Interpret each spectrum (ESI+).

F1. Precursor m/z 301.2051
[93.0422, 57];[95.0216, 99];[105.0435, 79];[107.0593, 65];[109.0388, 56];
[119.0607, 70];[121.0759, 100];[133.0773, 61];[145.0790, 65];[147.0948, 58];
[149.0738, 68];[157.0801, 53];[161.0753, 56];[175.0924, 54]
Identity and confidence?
No confident formula. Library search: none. Eluted at 3.0 min.

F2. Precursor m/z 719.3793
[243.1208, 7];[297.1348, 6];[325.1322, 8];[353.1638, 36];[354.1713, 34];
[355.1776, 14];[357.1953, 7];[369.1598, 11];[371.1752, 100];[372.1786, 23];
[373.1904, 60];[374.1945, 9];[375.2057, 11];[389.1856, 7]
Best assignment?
Formula candidates: C34H59N2O12S+, score 0.24. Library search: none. Eluted at 3.0 min.

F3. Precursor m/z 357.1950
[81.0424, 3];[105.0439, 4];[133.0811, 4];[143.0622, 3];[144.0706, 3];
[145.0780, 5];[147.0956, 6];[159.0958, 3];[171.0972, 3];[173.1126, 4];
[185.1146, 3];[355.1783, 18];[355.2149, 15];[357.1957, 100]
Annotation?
No confident formula. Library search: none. Eluted at 3.0 min.

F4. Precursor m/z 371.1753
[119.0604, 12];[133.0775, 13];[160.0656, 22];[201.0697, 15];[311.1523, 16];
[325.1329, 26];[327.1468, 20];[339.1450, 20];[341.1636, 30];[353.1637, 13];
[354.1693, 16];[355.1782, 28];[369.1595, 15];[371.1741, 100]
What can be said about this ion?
Losses from the precursor: H2O to 353.1637, CH2O to 341.1636, C2H6O to 325.1329, C2H4O2 to 311.1523. Low-mass fragments fit 119.0604 C7H7N2+. No confident formula. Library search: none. Eluted at 3.0 min.

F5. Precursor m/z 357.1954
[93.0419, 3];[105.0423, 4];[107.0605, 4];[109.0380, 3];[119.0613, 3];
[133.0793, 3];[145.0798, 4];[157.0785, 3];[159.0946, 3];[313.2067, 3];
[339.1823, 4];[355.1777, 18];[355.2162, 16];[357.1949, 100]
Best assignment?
Low-mass fragments fit 107.0605 C6H7N2+. No confident formula. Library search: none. Eluted at 3.0 min.

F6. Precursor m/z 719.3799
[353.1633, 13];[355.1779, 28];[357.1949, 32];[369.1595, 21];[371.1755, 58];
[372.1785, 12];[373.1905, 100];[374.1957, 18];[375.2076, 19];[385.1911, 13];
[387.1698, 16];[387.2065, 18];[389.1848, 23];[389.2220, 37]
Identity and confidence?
Formula candidates: C34H59N2O12S+, score 0.28. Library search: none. Eluted at 3.0 min.

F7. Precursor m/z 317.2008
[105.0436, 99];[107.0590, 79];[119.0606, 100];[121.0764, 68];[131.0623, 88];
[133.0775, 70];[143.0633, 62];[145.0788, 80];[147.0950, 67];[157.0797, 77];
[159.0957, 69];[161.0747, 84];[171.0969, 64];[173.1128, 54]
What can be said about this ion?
Low-mass fragments fit 119.0606 C7H7N2+. No confident formula. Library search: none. Eluted at 3.0 min.

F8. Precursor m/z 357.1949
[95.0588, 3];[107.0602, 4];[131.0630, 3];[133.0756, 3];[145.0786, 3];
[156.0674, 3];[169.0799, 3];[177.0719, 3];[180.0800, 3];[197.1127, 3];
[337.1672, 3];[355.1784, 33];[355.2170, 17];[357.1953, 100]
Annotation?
Low-mass fragments fit 107.0602 C6H7N2+. No confident formula. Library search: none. Eluted at 3.0 min.

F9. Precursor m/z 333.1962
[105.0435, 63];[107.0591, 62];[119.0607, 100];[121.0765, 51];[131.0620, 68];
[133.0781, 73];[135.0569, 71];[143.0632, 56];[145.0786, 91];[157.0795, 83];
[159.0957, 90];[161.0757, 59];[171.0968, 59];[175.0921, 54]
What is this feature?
Low-mass fragments fit 119.0607 C7H7N2+. No confident formula. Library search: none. Eluted at 3.0 min.

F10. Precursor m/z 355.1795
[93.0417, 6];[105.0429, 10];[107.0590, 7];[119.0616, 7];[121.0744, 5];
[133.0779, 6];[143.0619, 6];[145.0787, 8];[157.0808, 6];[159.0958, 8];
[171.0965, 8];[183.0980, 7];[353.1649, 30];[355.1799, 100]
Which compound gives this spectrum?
No confident formula. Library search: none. Eluted at 3.0 min.

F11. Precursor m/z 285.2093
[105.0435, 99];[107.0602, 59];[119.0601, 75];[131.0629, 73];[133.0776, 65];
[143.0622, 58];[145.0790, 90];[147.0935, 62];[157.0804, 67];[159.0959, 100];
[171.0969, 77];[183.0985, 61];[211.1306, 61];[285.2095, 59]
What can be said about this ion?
No confident formula. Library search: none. Eluted at 3.1 min.

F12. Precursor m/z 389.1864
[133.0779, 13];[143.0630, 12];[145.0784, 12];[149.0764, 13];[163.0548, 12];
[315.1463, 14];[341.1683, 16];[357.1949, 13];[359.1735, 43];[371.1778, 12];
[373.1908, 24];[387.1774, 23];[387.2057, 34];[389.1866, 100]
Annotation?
Low-mass fragments fit 163.0548 C13H7+. No confident formula. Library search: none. Eluted at 3.1 min.

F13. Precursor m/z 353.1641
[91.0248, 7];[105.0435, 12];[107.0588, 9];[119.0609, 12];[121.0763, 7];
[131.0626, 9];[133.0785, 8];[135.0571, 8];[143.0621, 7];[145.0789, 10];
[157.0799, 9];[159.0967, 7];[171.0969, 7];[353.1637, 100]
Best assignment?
Low-mass fragments fit 119.0609 C7H7N2+. No confident formula. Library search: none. Eluted at 3.1 min.

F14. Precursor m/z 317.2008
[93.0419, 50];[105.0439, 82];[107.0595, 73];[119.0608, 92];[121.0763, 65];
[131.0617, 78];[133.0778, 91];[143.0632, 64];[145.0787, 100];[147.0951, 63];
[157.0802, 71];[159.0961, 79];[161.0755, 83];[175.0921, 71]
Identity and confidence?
Low-mass fragments fit 119.0608 C7H7N2+. No confident formula. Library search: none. Eluted at 3.1 min.

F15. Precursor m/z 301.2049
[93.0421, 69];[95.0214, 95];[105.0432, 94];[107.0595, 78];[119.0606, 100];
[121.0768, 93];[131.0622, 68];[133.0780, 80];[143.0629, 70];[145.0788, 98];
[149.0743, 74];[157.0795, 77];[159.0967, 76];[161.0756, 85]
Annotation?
No confident formula. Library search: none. Eluted at 3.1 min.

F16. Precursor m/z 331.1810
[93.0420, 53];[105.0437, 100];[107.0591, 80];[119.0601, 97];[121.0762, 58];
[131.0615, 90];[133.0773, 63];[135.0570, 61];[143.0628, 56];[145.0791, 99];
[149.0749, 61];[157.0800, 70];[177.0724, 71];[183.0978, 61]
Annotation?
Low-mass fragments fit 119.0601 C7H7N2+. No confident formula. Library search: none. Eluted at 3.1 min.

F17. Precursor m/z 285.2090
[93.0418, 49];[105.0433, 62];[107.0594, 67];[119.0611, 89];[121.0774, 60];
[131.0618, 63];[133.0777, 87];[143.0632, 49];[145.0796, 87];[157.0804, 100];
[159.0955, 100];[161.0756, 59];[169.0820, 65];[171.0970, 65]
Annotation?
No confident formula. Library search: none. Eluted at 3.1 min.

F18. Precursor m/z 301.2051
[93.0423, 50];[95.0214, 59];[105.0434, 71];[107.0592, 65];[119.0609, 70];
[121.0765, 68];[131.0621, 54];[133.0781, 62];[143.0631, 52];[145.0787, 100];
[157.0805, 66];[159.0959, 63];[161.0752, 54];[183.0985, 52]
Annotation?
No confident formula. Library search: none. Eluted at 3.1 min.

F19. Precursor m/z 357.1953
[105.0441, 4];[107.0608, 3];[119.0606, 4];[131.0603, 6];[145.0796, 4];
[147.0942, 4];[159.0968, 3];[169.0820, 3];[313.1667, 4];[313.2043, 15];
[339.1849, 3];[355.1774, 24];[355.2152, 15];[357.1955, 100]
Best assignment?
Losses from the precursor: H2O to 339.1849, CO2 to 313.2043. Low-mass fragments fit 119.0606 C7H7N2+, 107.0608 C6H7N2+. No confident formula. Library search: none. Eluted at 3.1 min.

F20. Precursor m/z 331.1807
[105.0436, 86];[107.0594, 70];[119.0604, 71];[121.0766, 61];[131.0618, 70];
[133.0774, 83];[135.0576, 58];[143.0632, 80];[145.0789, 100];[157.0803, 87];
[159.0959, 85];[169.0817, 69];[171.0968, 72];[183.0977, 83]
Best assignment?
Low-mass fragments fit 119.0604 C7H7N2+. No confident formula. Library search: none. Eluted at 3.2 min.

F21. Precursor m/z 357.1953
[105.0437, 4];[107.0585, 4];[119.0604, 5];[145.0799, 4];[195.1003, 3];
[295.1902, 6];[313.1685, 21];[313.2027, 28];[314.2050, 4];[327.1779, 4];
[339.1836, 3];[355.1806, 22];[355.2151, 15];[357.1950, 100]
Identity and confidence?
Losses from the precursor: H2O to 339.1836. Low-mass fragments fit 119.0604 C7H7N2+. No confident formula. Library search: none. Eluted at 3.2 min.

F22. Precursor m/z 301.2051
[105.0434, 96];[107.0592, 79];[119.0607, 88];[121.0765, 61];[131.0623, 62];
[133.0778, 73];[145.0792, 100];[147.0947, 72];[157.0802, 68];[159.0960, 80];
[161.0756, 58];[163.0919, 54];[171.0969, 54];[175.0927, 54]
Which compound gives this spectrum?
No confident formula. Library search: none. Eluted at 3.2 min.

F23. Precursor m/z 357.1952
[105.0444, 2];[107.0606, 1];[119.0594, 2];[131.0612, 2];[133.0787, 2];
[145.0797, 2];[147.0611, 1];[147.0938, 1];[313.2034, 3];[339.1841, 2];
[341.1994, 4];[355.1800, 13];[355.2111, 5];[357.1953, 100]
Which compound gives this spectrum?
Losses from the precursor: H2O to 339.1841. Low-mass fragments fit 107.0606 C6H7N2+, 105.0444 C6H5N2+. No confident formula. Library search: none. Eluted at 3.2 min.

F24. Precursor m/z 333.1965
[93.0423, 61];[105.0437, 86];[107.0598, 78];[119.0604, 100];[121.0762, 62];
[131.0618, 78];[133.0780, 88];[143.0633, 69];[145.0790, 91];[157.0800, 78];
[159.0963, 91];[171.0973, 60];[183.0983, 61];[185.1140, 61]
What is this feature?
Low-mass fragments fit 119.0604 C7H7N2+, 107.0598 C6H7N2+. No confident formula. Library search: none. Eluted at 3.3 min.

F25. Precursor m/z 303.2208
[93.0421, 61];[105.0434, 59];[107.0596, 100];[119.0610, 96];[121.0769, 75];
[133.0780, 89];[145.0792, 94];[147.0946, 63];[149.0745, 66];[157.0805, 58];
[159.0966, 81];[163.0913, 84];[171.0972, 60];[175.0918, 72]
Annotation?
No confident formula. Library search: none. Eluted at 3.3 min.

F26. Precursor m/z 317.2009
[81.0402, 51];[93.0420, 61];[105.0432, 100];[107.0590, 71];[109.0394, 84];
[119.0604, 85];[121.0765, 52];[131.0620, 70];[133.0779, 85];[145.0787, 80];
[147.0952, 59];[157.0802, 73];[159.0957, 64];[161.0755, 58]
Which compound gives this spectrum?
Low-mass fragments fit 119.0604 C7H7N2+, 109.0394 C5H5N2O+. No confident formula. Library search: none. Eluted at 3.3 min.

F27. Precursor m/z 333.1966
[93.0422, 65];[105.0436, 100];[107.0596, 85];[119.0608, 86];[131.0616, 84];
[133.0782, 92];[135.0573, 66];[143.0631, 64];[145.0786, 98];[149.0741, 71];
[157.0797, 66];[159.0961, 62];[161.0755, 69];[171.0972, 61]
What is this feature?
Low-mass fragments fit 119.0608 C7H7N2+. No confident formula. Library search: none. Eluted at 3.3 min.

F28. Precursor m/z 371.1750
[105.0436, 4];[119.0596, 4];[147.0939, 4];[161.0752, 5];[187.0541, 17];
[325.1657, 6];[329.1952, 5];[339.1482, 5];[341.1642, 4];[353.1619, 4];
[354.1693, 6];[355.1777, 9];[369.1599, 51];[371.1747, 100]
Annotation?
Formula candidates: C16H27N4O4S+, score 0.09. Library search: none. Eluted at 3.3 min.

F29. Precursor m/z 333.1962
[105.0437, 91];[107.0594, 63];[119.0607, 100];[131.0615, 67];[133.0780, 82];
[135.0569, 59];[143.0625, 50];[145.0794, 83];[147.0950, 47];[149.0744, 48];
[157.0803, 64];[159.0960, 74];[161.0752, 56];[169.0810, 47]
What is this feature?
Low-mass fragments fit 119.0607 C7H7N2+. No confident formula. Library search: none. Eluted at 3.3 min.

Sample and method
Organism or sample type: Sarcophyton glaucum
MS platform: maXis
Material: soft coral tissue, dried
Latitude and longitude as deposited: 7.21 N, 134.38 E
Genotype: clade D
Method: C18 reverse phase, ESI positive, maXis
Extract: dichloromethane-methanol (1:1)
Dataset: Sarcophyton coral samples from Palau
